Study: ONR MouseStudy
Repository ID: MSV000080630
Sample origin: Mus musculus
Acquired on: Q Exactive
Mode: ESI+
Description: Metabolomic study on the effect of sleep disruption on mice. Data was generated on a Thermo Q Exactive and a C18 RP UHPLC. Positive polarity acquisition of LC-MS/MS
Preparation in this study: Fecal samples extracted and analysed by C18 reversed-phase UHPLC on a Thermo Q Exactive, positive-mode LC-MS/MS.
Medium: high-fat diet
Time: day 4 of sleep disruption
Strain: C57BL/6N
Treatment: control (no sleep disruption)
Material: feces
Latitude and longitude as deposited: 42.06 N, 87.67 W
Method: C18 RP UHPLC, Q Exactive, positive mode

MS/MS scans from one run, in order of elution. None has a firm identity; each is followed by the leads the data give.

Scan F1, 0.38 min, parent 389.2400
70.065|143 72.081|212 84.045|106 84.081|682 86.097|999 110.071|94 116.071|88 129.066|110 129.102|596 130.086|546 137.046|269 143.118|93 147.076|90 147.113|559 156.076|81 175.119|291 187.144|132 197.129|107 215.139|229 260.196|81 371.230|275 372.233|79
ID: [M+H]+ of C17H32N4O6; a weak lead is glutamylleucyllysine, CC(C)CC(NC(=O)C(N)CCC(=O)O)C(=O)NC(CCCCN)C(=O)O or something close to it. Class: Polypeptides.
Chance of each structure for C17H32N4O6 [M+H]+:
glutamylleucyllysine, CC(C)CC(NC(=O)C(N)CCC(=O)O)C(=O)NC(CCCCN)C(=O)O (21%)
leucylglutamyllysine, CC(C)CC(N)C(=O)NC(CCC(=O)O)C(=O)NC(CCCCN)C(=O)O (9%)
glutamylisoleucyllysine, CCC(C)C(NC(=O)C(N)CCC(=O)O)C(=O)NC(CCCCN)C(=O)O (6%)
IEK, CCC(C)C(N)C(=O)NC(CCC(=O)O)C(=O)NC(CCCCN)C(=O)O (4%)
other (60%)
Fragment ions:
m/z 70.065 C4H8N+
m/z 72.081 C4H10N+
m/z 84.045 C4H6NO+
m/z 84.081 C5H10N+
m/z 86.097 C5H12N+
m/z 110.071 C5H8N3+
m/z 116.071 C5H10NO2+
m/z 129.066 C5H9N2O2+
m/z 129.102 C6H13N2O+
m/z 130.086 C6H12NO2+
m/z 143.118 C7H15N2O+
m/z 147.076 C5H11N2O3+
m/z 147.113 C6H15N2O2+
m/z 156.076 C6H10N3O2+
m/z 175.119 C6H15N4O2+
m/z 187.144 C9H19N2O2+
m/z 197.129 C10H17N2O2+
m/z 215.139 C10H19N2O3+
m/z 260.196 C12H26N3O3+
m/z 371.230 C17H31N4O5+

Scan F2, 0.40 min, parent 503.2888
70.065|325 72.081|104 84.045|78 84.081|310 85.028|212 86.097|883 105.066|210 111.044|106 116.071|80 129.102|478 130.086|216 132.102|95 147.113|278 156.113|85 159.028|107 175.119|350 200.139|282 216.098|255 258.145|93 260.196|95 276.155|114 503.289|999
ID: Fragments with one fitting formula: 116.071 C5H10NO2+, 86.097 C5H12N+, 85.028 C4H5O2+, 84.081 C5H10N+, 84.045 C4H6NO+, 72.081 C4H10N+, 70.065 C4H8N+.

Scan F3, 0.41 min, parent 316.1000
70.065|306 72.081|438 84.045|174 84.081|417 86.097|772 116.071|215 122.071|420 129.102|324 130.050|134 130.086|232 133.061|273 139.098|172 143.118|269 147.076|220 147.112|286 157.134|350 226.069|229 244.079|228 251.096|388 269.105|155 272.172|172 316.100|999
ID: [M+Na]+ of C11H19NO8; best candidate, uncertain: N-Acetylmuramic Acid, CC(=O)NC1C(O)OC(CO)C(O)C1OC(C)C(=O)O. Another ion of the same compound would help confirm this.
Fragment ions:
m/z 70.065 C4H8N+
m/z 72.081 C4H10N+
m/z 84.045 C4H6NO+
m/z 84.081 C5H10N+
m/z 86.097 C5H12N+
m/z 116.071 C5H10NO2+
m/z 130.050 C5H8NO3+
m/z 130.086 C6H12NO2+
m/z 226.069 C8H13NNaO5+
m/z 244.079 C8H15NNaO6+
m/z 316.100 C11H19NNaO8+ (precursor)

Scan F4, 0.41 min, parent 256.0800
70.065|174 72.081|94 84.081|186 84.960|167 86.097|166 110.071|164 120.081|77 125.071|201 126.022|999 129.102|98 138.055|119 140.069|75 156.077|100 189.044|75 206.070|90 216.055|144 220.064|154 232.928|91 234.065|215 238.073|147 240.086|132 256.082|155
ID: Best ion formula, uncertain: C11H14NO6+. This scan alone may not settle the call. Some main peaks are unassigned, so the spectrum may be mixed.

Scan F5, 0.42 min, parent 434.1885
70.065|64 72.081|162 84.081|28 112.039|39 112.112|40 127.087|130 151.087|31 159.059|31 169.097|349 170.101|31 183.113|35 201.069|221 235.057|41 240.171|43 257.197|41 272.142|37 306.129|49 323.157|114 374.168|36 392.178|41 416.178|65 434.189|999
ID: C17H32N5O4S2+; most likely C17H31N5O4S2 as [M+H]+. No structure assigned. Class: Carboxylic acids and derivatives.
Fragment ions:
m/z 70.065 C4H8N+
m/z 72.081 C4H10N+
m/z 84.081 C5H10N+
m/z 112.039 C5H6NO2+
m/z 112.112 C7H14N+
m/z 127.087 C6H11N2O+
m/z 151.087 C8H11N2O+
m/z 159.059 C6H11N2OS+
m/z 169.097 C8H13N2O2+
m/z 183.113 C9H15N2O2+
m/z 240.171 C12H22N3O2+
m/z 257.197 C12H25N4O2+
m/z 272.142 C12H22N3O2S+
m/z 323.157 C12H27N4O2S2+
m/z 374.168 C15H28N5O2S2+
m/z 392.178 C15H30N5O3S2+
m/z 416.178 C17H30N5O3S2+
m/z 434.189 C17H32N5O4S2+ (precursor)

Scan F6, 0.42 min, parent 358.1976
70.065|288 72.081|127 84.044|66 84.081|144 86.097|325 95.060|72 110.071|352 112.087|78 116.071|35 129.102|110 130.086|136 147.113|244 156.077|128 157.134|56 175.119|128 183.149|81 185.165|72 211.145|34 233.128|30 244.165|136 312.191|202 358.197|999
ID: C16H28N3O6+; most likely C16H27N3O6 as [M+H]+. No structure assigned.
Fragment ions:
m/z 70.065 C4H8N+
m/z 72.081 C4H10N+
m/z 84.044 C4H6NO+
m/z 84.081 C5H10N+
m/z 86.097 C5H12N+
m/z 95.060 C5H7N2+
m/z 110.071 C5H8N3+
m/z 112.087 C5H10N3+
m/z 116.071 C5H10NO2+
m/z 129.102 C6H13N2O+
m/z 130.086 C6H12NO2+
m/z 147.113 C6H15N2O2+
m/z 156.077 C6H10N3O2+
m/z 157.134 C8H17N2O+
m/z 183.149 C10H19N2O+
m/z 185.165 C10H21N2O+
m/z 211.145 C11H19N2O2+
m/z 233.128 C13H17N2O2+
m/z 244.165 C11H22N3O3+
m/z 312.191 C15H26N3O4+
m/z 358.197 C16H28N3O6+ (precursor)

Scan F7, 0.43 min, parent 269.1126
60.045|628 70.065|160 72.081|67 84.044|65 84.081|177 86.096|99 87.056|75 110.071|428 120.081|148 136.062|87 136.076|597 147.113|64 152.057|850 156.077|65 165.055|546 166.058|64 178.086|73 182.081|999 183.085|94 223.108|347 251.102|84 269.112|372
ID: [M+H]+ of C12H16N2O5; a weak lead is Ser-Tyr, NC(CO)C(=O)NC(Cc1ccc(O)cc1)C(=O)O or something close to it. Class: Carboxylic acids and derivatives.
Chance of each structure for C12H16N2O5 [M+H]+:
Ser-Tyr, NC(CO)C(=O)NC(Cc1ccc(O)cc1)C(=O)O (67%)
other (33%)
Fragment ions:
m/z 60.045 C2H6NO+
m/z 70.065 C4H8N+
m/z 72.081 C4H10N+
m/z 84.044 C4H6NO+
m/z 84.081 C5H10N+
m/z 86.096 C5H12N+
m/z 87.056 C3H7N2O+
m/z 120.081 C8H10N+
m/z 136.076 C8H10NO+
m/z 165.055 C9H9O3+
m/z 178.086 C10H12NO2+
m/z 182.081 C9H12NO3+
m/z 223.108 C11H15N2O3+
m/z 251.102 C12H15N2O4+
m/z 269.112 C12H17N2O5+ (precursor)

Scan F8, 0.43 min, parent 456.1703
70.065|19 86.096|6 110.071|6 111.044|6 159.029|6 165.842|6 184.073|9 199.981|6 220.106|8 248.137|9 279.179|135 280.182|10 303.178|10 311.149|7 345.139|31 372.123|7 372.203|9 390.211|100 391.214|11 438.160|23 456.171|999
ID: C17H31N5NaO4S2+; most likely C17H31N5O4S2 as [M+Na]+. No structure assigned. Another ion of the same compound would help confirm this.
Fragment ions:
m/z 70.065 C4H8N+
m/z 86.096 C5H12N+
m/z 110.071 C5H8N3+
m/z 111.044 C6H7O2+
m/z 184.073 C10H11NNaO+
m/z 279.179 C12H24N4NaO2+
m/z 303.178 C14H24N4NaO2+
m/z 345.139 C12H26N4NaO2S2+
m/z 390.211 C17H29N5NaO4+
m/z 438.160 C17H29N5NaO3S2+
m/z 456.171 C17H31N5NaO4S2+ (precursor)

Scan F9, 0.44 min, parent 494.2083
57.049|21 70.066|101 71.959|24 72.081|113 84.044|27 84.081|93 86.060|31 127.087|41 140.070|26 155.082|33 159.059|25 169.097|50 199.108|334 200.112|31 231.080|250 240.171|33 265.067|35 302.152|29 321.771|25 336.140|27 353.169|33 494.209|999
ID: Fragments with one fitting formula: 86.060 C4H8NO+, 84.081 C5H10N+, 84.044 C4H6NO+, 72.081 C4H10N+, 70.066 C4H8N+.

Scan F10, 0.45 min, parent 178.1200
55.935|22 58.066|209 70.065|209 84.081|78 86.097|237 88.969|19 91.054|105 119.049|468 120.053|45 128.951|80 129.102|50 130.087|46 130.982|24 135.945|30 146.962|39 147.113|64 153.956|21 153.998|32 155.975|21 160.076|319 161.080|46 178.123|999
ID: C11H16NO+; most likely C11H15NO as [M+H]+. No structure assigned.
Fragment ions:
m/z 58.066 C3H8N+
m/z 70.065 C4H8N+
m/z 84.081 C5H10N+
m/z 86.097 C5H12N+
m/z 91.054 C7H7+
m/z 119.049 C8H7O+
m/z 178.123 C11H16NO+ (precursor)

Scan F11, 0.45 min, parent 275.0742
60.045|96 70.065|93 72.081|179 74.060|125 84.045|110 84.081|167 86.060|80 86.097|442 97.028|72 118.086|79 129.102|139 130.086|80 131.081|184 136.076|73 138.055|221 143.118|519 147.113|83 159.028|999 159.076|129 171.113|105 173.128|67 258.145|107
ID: [M+Na]+ of C10H12N4O4, probably Deoxyinosine, O=c1[nH]cnc2c1ncn2C1CC(O)C(CO)O1. Class: Purine nucleosides.
Chance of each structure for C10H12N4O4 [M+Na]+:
Deoxyinosine, O=c1[nH]cnc2c1ncn2C1CC(O)C(CO)O1 (71%)
other (29%)
Fragment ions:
m/z 60.045 C2H6NO+
m/z 70.065 C4H8N+
m/z 72.081 C4H10N+
m/z 74.060 C3H8NO+
m/z 84.045 C4H6NO+
m/z 84.081 C5H10N+
m/z 86.060 C4H8NO+
m/z 97.028 C5H5O2+
m/z 136.076 C8H10NO+
m/z 138.055 C7H8NO2+
m/z 159.028 C5H4N4NaO+
m/z 159.076 C6H11N2O3+

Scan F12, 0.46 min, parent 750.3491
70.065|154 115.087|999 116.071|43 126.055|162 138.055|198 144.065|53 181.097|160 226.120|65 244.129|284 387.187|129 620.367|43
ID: Fragments with one fitting formula: 144.065 C6H10NO3+, 115.087 C5H11N2O+, 70.065 C4H8N+.

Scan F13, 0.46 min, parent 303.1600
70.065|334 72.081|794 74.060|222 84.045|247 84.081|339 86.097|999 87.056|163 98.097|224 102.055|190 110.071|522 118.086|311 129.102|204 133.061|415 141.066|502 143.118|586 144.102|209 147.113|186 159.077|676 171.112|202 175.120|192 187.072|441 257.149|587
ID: Fragments with one fitting formula: 141.066 C6H9N2O2+, 118.086 C5H12NO2+, 102.055 C4H8NO2+, 98.097 C6H12N+, 87.056 C3H7N2O+, 86.097 C5H12N+, 84.081 C5H10N+, 84.045 C4H6NO+, 74.060 C3H8NO+, 72.081 C4H10N+, 70.065 C4H8N+.

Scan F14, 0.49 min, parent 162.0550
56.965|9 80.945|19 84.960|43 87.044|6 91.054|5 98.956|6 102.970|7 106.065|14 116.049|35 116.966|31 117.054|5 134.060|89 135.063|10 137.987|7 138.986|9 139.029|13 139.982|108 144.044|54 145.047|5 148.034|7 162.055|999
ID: C9H8NO2+; most likely C9H7NO2 as [M+H]+. No structure assigned.

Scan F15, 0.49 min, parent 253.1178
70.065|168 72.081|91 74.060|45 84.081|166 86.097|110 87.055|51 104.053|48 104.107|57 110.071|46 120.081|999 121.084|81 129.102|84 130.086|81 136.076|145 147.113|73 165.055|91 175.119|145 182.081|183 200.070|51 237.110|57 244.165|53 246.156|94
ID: [M+H]+ of C12H16N2O4; a weak lead is H-Phe-Ser-OH, NC(Cc1ccccc1)C(=O)NC(CO)C(=O)O or something close to it. Class: Carboxylic acids and derivatives.
Chance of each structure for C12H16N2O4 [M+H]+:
H-Phe-Ser-OH, NC(Cc1ccccc1)C(=O)NC(CO)C(=O)O (40%)
CC(N)C(=O)NC(Cc1ccc(O)cc1)C(=O)O (7%)
other (53%)
Fragment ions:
m/z 70.065 C4H8N+
m/z 72.081 C4H10N+
m/z 74.060 C3H8NO+
m/z 84.081 C5H10N+
m/z 86.097 C5H12N+
m/z 87.055 C3H7N2O+
m/z 120.081 C8H10N+
m/z 129.102 C6H13N2O+
m/z 130.086 C6H12NO2+
m/z 136.076 C8H10NO+
m/z 165.055 C9H9O3+
m/z 182.081 C9H12NO3+
m/z 200.070 C12H10NO2+

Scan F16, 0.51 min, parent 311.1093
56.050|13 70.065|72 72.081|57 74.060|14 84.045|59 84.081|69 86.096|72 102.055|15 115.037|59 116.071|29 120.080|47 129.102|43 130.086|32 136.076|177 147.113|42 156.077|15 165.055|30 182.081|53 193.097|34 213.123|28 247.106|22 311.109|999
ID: Fragments with one fitting formula: 147.113 C6H15N2O2+, 120.080 C8H10N+, 116.071 C5H10NO2+, 102.055 C4H8NO2+, 86.096 C5H12N+, 84.081 C5H10N+, 84.045 C4H6NO+, 74.060 C3H8NO+, 72.081 C4H10N+, 70.065 C4H8N+, 56.050 C3H6N+. Ranked ion formulas (unconfirmed): C11H15N6O5+ (score 0.30, explains 100%).

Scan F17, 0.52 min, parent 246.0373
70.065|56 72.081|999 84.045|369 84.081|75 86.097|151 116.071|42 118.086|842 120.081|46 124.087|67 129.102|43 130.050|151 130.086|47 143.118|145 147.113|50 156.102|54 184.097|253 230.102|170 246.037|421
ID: The ion is C10H9NNaO5+. Another ion of the same compound would help confirm this. Some main peaks are unassigned, so the spectrum may be mixed.

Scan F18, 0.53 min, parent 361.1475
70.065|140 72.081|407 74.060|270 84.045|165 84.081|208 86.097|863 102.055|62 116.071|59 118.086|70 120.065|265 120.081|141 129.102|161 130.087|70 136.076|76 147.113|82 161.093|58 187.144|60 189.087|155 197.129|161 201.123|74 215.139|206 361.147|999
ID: Fragments with one fitting formula: 120.081 C8H10N+, 120.065 C4H10NO3+, 118.086 C5H12NO2+, 116.071 C5H10NO2+, 102.055 C4H8NO2+, 86.097 C5H12N+, 84.081 C5H10N+, 84.045 C4H6NO+, 74.060 C3H8NO+, 72.081 C4H10N+, 70.065 C4H8N+.

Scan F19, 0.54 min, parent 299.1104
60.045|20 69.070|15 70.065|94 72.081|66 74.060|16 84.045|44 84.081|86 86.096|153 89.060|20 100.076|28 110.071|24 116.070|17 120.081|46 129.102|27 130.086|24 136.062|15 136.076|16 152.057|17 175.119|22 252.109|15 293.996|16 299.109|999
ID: Fragments with one fitting formula: 120.081 C8H10N+, 116.070 C5H10NO2+, 89.060 C4H9O2+, 86.096 C5H12N+, 84.081 C5H10N+, 84.045 C4H6NO+, 74.060 C3H8NO+, 72.081 C4H10N+, 70.065 C4H8N+, 69.070 C5H9+, 60.045 C2H6NO+.

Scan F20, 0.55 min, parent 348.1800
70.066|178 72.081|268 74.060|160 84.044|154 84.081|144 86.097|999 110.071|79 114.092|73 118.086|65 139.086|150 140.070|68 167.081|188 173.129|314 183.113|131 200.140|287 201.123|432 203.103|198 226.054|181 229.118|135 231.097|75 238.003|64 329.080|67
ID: Fragments with one fitting formula: 118.086 C5H12NO2+, 86.097 C5H12N+, 84.081 C5H10N+, 84.044 C4H6NO+, 74.060 C3H8NO+, 72.081 C4H10N+, 70.066 C4H8N+.

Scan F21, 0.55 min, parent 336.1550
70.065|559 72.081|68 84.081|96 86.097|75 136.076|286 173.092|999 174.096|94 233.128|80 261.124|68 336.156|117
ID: [M+H]+ of C16H21N3O5; probably Tyr-Pro-Gly, NC(Cc1ccc(O)cc1)C(=O)N1CCCC1C(=O)NCC(=O)O or a near isomer.
Chance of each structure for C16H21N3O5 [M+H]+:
Tyr-Pro-Gly, NC(Cc1ccc(O)cc1)C(=O)N1CCCC1C(=O)NCC(=O)O (71%)
other (29%)
Fragment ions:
m/z 70.065 C4H8N+
m/z 72.081 C4H10N+
m/z 84.081 C5H10N+
m/z 86.097 C5H12N+
m/z 136.076 C8H10NO+
m/z 173.092 C7H13N2O3+
m/z 233.128 C13H17N2O2+
m/z 261.124 C14H17N2O3+
m/z 336.156 C16H22N3O5+ (precursor)

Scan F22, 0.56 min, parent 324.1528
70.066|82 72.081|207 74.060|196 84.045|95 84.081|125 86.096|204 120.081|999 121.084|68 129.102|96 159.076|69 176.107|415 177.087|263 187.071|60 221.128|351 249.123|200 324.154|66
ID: Best ion formula, uncertain: C15H22N3O5+. This scan alone may not settle the call.
Chance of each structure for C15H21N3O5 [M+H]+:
Phe-Thr-Gly, CC(O)C(NC(=O)C(N)Cc1ccccc1)C(=O)NCC(=O)O (34%)
other (66%)
Fragment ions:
m/z 70.066 C4H8N+
m/z 72.081 C4H10N+
m/z 74.060 C3H8NO+
m/z 84.045 C4H6NO+
m/z 84.081 C5H10N+
m/z 86.096 C5H12N+
m/z 120.081 C8H10N+
m/z 129.102 C6H13N2O+
m/z 159.076 C6H11N2O3+
m/z 176.107 C11H14NO+
m/z 177.087 C6H13N2O4+
m/z 187.071 C7H11N2O4+
m/z 221.128 C12H17N2O2+
m/z 249.123 C13H17N2O3+
m/z 324.154 C15H22N3O5+ (precursor)
